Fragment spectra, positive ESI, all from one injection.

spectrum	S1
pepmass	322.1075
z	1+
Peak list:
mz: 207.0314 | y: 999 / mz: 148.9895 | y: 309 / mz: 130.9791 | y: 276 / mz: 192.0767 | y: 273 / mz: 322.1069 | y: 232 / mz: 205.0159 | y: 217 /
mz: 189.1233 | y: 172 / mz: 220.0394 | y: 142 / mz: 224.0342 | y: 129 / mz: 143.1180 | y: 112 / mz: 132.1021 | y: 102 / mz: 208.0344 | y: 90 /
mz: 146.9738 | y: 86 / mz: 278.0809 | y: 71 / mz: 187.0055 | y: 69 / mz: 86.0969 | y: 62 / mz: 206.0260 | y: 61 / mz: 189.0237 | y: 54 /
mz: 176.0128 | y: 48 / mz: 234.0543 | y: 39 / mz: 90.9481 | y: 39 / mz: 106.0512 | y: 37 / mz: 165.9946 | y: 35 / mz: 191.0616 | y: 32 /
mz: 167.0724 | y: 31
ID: Small ions: 143.1180 C7H15N2O+, 132.1021 C6H14NO2+, 86.0969 C5H12N+. tR 0.7 min.

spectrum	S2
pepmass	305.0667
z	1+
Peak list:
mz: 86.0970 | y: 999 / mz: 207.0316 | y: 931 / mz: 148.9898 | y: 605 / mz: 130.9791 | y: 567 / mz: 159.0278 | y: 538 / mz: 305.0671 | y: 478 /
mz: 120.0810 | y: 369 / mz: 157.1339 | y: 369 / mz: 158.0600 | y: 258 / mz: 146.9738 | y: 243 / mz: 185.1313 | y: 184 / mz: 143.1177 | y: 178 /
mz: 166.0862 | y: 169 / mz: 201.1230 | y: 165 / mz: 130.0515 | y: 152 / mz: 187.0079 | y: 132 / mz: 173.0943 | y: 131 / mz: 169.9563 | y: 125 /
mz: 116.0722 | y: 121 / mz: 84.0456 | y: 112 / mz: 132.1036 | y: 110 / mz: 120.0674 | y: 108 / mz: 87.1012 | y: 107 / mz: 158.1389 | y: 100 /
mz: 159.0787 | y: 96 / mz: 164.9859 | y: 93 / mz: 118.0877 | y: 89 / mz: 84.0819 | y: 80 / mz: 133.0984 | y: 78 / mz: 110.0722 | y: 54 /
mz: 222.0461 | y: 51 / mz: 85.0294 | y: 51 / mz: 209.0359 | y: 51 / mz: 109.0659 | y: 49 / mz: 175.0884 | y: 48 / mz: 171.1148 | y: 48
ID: Small ions: 86.0970 C5H12N+. Possible markers: 86.0970 (leucine or isoleucine immonium). tR 0.6 min.

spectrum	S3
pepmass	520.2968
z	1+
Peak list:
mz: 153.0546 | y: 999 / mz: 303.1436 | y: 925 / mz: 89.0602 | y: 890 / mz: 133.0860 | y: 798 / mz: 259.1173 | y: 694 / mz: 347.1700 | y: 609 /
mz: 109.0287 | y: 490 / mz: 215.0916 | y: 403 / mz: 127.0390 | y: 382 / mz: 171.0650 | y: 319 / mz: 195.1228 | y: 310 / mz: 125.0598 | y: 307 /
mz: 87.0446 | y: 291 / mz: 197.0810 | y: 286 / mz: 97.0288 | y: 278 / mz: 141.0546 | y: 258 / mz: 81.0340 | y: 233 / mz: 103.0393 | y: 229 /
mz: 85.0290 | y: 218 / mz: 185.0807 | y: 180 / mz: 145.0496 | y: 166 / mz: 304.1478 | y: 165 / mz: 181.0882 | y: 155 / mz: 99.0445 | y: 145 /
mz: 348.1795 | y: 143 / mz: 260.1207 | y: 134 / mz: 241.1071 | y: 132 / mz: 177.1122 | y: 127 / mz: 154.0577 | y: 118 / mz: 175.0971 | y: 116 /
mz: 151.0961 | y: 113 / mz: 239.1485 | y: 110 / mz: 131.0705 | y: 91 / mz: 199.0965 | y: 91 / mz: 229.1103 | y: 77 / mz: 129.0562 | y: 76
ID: Likely formula C21H42O13 ([M+NH4]+, ion C21H46NO13+). Confidence 0.81. tR 2.0 min.
Peak formulas, by exact mass: 259.1173 = C12H19O6+; 241.1071 = C12H17O5+; 239.1485 = C10H23O6+; 215.0916 = C10H15O5+; 199.0965 = C10H15O4+; 197.0810 = C10H13O4+; 195.1228 = C8H19O5+; 185.0807 = C9H13O4+; 181.0882 = C13H11N+•; 177.1122 = C8H17O4+; 175.0971 = C8H15O4+; 171.0650 = C8H11O4+; 153.0546 = C8H9O3+; 151.0961 = C6H15O4+; 145.0496 = C6H9O4+; 141.0546 = C7H9O3+; 131.0705 = C6H11O3+; 127.0390 = C6H7O3+; 125.0598 = C7H9O2+; 109.0287 = C6H5O2+; 103.0393 = C4H7O3+; 99.0445 = C5H7O2+; 97.0288 = C5H5O2+; 89.0602 = C4H9O2+; 87.0446 = C4H7O2+; 85.0290 = C4H5O2+; 81.0340 = C5H5O+

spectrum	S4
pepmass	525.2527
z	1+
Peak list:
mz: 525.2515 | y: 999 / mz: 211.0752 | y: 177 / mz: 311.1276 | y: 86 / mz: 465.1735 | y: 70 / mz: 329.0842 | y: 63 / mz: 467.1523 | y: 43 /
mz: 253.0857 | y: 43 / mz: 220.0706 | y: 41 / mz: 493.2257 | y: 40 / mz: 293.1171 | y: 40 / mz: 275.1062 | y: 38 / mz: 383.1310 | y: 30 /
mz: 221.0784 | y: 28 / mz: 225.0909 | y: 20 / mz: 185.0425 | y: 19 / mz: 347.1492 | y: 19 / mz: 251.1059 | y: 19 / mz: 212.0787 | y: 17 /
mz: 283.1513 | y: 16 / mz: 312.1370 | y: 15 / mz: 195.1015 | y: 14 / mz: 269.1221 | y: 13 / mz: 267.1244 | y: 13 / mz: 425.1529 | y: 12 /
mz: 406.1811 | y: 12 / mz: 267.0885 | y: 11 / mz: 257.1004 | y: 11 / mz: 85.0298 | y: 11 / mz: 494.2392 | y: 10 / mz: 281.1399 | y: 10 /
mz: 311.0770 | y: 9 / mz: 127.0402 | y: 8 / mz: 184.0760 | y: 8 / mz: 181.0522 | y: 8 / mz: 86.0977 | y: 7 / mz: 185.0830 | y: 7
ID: Likely formula C21H42O13 ([M+Na]+, ion C21H42NaO13+). Another ion of the same compound would help confirm this. Confidence 0.74. tR 2.0 min.
Peak formulas, by exact mass: 525.2515 = C21H42NaO13+ precursor; 493.2257 = C20H38NaO12+ (loss of CH4O); 283.1513 = C13H24NaO5+; 275.1062 = C19H15O2+; 257.1004 = C10H18NaO6+; 253.0857 = C16H13O3+; 225.0909 = C15H13O2+; 211.0752 = C14H11O2+; 195.1015 = C11H15O3+; 185.0425 = C6H10NaO5+

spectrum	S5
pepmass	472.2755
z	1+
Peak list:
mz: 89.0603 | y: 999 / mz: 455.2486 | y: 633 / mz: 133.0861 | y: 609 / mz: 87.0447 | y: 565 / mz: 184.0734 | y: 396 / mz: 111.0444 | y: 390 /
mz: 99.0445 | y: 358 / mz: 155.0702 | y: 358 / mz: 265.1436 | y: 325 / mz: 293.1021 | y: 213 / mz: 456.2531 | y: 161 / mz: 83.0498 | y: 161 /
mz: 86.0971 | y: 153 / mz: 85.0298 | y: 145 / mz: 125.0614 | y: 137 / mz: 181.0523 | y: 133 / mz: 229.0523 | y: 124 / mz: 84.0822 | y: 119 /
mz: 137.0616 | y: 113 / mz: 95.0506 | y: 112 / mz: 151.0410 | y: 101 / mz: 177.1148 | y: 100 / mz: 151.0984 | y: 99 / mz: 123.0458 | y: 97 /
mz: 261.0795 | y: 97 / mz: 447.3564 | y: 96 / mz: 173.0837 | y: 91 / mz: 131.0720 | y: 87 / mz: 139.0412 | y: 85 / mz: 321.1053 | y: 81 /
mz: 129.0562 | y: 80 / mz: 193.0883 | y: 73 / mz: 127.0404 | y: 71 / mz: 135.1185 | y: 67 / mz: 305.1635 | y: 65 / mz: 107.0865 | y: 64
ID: Neutral losses: NH3 to 455.2486. Small ions: 155.0702 C8H11O3+, 151.0984 C7H11N4+, 111.0444 C6H7O2+, 99.0445 C5H7O2+, 89.0603 C4H9O2+, 87.0447 C4H7O2+, 86.0971 C5H12N+, 83.0498 C5H7O+. Possible markers: 89.0603 (polyethylene glycol unit). tR 2.1 min.

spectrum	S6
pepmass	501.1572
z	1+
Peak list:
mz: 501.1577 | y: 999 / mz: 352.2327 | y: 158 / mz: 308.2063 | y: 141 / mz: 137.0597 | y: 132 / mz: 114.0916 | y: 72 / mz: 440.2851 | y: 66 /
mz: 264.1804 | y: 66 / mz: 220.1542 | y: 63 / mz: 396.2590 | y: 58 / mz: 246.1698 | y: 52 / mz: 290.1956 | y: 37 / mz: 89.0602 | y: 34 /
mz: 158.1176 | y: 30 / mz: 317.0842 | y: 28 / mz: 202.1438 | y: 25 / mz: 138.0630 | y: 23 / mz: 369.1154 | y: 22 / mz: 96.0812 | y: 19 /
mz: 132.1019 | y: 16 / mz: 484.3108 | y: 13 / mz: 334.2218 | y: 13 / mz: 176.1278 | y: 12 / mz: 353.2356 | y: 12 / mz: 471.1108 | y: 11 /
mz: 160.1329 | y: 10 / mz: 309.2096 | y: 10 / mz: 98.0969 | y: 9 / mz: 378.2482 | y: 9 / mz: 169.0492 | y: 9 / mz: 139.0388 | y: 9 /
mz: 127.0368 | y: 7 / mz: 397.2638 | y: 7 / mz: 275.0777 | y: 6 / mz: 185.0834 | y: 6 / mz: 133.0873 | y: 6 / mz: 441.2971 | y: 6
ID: Ion formula C20H30NaO13+; adduct and structure open. A better scan would help confirm this. tR 1.8 min.

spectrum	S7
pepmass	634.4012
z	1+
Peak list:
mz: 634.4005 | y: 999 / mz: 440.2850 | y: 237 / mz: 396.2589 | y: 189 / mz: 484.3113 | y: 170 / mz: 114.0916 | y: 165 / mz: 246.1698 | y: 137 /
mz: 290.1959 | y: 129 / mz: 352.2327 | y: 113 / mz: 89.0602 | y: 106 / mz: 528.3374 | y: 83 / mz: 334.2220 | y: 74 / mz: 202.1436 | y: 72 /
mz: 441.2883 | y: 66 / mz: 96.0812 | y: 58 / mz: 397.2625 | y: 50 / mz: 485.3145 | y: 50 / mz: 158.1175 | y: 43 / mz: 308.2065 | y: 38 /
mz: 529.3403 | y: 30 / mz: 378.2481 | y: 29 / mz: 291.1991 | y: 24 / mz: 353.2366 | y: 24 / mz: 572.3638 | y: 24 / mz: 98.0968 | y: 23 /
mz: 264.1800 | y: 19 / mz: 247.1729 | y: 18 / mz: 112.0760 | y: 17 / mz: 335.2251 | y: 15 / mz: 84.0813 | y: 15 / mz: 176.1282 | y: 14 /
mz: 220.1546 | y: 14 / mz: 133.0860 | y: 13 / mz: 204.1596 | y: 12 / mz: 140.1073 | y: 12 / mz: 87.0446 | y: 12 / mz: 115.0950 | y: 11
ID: Best ion formula, uncertain: C28H60NO14+. Confidence 0.67. tR 2.1 min.
Peak formulas, by exact mass: 634.4005 = C28H60NO14+ precursor; 572.3638 = C26H54NO12+ (loss of C2H6O2); 528.3374 = C24H50NO11+; 484.3113 = C22H46NO10+; 440.2850 = C20H42NO9+; 396.2589 = C18H38NO8+; 352.2327 = C16H34NO7+; 334.2220 = C16H32NO6+; 308.2065 = C14H30NO6+; 290.1959 = C14H28NO5+; 264.1800 = C12H26NO5+; 246.1698 = C12H24NO4+; 220.1546 = C10H22NO4+; 204.1596 = C10H22NO3+; 202.1436 = C10H20NO3+; 176.1282 = C8H18NO3+; 158.1175 = C8H16NO2+; 140.1073 = C8H14NO+; 114.0916 = C6H12NO+; 112.0760 = C6H10NO+; 98.0968 = C6H12N+; 96.0812 = C6H10N+; 89.0602 = C4H9O2+; 87.0446 = C4H7O2+; 84.0813 = C5H10N+

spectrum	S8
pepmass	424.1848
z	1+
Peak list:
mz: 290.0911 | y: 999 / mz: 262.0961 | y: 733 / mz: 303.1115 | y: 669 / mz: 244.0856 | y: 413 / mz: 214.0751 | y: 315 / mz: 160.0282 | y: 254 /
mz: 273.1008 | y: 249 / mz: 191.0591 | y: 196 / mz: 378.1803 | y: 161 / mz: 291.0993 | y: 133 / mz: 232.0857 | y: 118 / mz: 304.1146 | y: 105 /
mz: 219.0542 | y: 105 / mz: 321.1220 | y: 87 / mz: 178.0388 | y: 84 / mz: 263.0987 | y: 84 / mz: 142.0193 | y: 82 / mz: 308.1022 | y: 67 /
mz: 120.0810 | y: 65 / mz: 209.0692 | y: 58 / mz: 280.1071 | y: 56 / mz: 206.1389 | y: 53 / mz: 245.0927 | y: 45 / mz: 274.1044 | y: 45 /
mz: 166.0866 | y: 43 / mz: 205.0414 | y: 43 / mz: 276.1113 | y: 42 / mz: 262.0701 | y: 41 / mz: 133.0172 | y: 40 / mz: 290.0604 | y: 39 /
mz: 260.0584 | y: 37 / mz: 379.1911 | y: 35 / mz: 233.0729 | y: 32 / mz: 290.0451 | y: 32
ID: Neutral losses: CH2O2 to 378.1803. Small ions: 120.0810 C8H10N+. tR 0.7 min.

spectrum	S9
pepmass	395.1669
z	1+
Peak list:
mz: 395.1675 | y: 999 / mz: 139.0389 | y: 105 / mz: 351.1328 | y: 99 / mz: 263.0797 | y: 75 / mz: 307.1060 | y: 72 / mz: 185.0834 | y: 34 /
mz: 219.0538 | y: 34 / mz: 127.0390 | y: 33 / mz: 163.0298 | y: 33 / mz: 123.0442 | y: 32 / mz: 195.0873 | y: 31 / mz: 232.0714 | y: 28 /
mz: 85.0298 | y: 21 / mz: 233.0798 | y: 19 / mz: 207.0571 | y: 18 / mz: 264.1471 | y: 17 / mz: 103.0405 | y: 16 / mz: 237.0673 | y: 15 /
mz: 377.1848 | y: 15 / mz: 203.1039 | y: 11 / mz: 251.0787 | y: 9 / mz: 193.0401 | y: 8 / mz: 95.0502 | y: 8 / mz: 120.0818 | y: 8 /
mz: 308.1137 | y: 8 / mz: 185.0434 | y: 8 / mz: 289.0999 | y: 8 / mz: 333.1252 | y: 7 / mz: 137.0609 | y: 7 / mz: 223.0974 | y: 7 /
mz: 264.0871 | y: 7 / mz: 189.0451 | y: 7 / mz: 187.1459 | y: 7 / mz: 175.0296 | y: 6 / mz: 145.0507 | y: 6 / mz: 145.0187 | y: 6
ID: Small ions: 145.0507 C7H5N4+, 139.0389 C7H7O3+, 127.0390 C6H7O3+, 123.0442 C7H7O2+. tR 1.7 min.

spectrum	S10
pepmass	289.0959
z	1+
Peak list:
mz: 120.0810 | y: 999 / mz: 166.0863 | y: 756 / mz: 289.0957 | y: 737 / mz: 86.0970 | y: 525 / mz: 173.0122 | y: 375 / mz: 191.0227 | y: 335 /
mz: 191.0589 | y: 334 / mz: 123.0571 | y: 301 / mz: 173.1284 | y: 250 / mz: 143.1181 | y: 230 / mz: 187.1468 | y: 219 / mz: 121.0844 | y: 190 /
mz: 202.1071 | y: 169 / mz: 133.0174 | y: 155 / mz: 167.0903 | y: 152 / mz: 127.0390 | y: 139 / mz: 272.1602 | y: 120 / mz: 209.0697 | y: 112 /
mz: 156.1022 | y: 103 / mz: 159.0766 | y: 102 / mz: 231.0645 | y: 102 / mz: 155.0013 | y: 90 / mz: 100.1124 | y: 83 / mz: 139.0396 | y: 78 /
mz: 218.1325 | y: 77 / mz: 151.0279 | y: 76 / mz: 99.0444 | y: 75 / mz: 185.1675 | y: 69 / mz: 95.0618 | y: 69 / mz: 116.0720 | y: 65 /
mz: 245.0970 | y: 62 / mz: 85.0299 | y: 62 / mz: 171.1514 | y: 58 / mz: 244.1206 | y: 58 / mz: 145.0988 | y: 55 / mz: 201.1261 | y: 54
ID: Small ions: 159.0766 C6H11N2O3+, 156.1022 C8H14NO2+, 143.1181 C7H15N2O+, 139.0396 C7H7O3+, 127.0390 C6H7O3+, 120.0810 C8H10N+, 100.1124 C6H14N+, 99.0444 C5H7O2+, 86.0970 C5H12N+. Possible markers: 120.0810 (phenylalanine immonium), 86.0970 (leucine or isoleucine immonium). tR 0.6 min.

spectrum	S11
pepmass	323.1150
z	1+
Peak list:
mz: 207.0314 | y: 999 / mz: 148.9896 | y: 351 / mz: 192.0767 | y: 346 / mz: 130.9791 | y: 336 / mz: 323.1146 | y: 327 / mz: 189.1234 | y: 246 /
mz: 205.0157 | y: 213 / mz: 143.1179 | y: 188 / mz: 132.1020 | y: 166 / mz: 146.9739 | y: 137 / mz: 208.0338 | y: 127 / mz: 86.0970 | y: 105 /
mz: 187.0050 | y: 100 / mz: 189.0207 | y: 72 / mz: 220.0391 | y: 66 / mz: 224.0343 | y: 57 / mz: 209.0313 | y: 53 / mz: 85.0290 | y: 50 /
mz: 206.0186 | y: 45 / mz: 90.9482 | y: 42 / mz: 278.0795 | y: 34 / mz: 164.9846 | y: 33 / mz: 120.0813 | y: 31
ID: Small ions: 143.1179 C7H15N2O+, 132.1020 C6H14NO2+, 86.0970 C5H12N+, 85.0290 C4H5O2+. tR 0.7 min.

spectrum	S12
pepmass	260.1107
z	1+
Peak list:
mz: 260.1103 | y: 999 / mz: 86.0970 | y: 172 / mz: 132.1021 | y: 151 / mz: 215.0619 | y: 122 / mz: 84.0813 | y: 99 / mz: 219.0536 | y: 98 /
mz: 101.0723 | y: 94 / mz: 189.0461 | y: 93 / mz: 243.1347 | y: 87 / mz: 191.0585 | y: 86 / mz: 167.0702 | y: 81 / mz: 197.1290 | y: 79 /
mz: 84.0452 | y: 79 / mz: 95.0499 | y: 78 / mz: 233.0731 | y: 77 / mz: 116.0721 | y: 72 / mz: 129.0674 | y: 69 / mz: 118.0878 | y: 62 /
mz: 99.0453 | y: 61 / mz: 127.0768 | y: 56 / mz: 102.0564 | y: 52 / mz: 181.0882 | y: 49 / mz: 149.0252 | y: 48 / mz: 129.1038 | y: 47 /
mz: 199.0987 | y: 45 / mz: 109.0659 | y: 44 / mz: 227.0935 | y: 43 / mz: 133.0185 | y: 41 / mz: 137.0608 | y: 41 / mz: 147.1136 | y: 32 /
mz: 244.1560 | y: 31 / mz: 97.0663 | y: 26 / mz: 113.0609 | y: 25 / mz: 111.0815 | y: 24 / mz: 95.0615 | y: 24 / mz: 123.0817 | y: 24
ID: Small ions: 132.1021 C6H14NO2+, 95.0499 C6H7O+, 86.0970 C5H12N+, 84.0813 C5H10N+. Possible markers: 86.0970 (leucine or isoleucine immonium), 84.0813 (lysine or pipecolate immonium). tR 0.9 min.

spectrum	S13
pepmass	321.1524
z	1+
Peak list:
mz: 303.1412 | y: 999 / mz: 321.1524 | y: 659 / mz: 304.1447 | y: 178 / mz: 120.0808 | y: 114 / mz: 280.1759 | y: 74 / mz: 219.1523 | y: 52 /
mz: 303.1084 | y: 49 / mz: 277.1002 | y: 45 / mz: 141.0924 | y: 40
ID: Neutral losses: H2O to 303.1412. Small ions: 120.0808 C8H10N+. tR 1.2 min.

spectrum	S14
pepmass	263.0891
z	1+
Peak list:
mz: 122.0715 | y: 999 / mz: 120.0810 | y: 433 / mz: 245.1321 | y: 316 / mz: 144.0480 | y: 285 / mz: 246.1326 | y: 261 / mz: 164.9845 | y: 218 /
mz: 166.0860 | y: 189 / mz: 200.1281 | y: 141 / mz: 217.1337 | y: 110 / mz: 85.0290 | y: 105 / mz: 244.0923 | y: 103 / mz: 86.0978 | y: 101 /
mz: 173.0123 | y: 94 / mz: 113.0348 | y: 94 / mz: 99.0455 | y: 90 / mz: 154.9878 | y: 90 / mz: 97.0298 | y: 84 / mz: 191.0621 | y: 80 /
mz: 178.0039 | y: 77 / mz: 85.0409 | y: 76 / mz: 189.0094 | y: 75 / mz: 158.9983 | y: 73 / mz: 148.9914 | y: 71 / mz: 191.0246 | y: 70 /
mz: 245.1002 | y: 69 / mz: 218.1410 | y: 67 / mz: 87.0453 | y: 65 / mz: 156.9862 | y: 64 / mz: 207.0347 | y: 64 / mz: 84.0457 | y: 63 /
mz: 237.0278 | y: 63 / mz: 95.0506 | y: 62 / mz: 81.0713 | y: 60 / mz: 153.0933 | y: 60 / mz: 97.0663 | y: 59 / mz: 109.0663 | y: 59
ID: Small ions: 122.0715 C6H8N3+, 120.0810 C8H10N+, 113.0348 C4H5N2O2+, 85.0290 C4H5O2+. Possible markers: 120.0810 (phenylalanine immonium). tR 0.6 min.

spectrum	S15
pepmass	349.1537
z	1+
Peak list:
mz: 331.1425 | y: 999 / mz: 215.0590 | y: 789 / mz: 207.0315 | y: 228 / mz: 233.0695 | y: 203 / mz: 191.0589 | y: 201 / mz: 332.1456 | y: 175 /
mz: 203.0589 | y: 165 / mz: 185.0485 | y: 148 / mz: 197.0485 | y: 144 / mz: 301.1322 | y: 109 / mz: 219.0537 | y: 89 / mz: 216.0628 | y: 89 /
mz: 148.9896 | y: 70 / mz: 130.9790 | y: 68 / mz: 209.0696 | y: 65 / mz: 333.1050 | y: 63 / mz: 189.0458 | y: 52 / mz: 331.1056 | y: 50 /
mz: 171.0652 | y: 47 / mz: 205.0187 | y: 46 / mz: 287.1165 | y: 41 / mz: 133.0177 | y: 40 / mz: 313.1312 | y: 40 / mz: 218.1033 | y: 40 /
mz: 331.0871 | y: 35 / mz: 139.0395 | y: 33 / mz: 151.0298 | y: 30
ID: Likely metal adduct ion. Confidence 0.55. tR 0.7 min.

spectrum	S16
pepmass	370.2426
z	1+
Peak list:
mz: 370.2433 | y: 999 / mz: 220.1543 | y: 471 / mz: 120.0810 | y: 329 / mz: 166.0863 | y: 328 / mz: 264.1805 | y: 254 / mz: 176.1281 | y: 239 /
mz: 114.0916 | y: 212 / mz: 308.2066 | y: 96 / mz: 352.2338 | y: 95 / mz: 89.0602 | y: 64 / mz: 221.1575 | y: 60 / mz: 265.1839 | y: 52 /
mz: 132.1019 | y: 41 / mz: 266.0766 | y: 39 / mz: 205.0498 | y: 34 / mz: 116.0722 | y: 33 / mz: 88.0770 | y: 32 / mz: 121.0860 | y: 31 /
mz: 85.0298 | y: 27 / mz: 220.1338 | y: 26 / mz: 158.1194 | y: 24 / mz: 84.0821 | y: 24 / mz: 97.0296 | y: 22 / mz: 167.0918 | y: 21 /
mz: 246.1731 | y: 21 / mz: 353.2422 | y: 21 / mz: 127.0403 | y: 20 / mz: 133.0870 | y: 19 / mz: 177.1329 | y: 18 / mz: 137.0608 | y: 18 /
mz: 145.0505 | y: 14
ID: Best ion formula, uncertain: C16H36NO8+. Confidence 0.63. tR 0.6 min.
Peak formulas, by exact mass: 370.2433 = C16H36NO8+ precursor; 352.2338 = C16H34NO7+ (loss of H2O); 308.2066 = C14H30NO6+ (loss of C2H6O2); 264.1805 = C12H26NO5+; 220.1543 = C10H22NO4+; 176.1281 = C8H18NO3+; 166.0863 = C9H12NO2+; 132.1019 = C6H14NO2+; 120.0810 = C8H10N+; 114.0916 = C6H12NO+; 89.0602 = C4H9O2+

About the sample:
Sample origin: Homo sapiens
MS platform: Q Exactive
Preparation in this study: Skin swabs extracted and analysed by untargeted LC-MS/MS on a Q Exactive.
Sample metadata: material: skin swab
Project: MS Person Group 2
Keywords: Human skin, metabolomics, meta-metabolimcs
